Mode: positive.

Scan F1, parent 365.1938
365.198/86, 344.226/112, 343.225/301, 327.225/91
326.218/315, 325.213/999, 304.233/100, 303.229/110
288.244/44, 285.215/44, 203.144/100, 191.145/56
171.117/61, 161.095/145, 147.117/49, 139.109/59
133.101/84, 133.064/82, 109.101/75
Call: Fragments with one fitting formula: 171.117 C13H15+, 133.101 C10H13+, 109.101 C8H13+. RT = 7.6 min

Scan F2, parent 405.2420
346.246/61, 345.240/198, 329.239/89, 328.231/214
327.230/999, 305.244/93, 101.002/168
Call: Tentative formulas, best first: C19H37N2O5S+ (score 0.11, explains 76%). RT = 8.1 min

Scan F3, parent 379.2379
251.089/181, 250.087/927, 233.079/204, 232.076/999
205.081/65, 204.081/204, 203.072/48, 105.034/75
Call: The ion is C24H31N2O2+. Another ion of the same compound would help confirm this. Some main peaks are unassigned, so the spectrum may be mixed. RT = 8.1 min

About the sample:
Organism: Cyanobacteria
Instrument: maXis
Study: Cyanobacteria Plate 32 33 34
Repository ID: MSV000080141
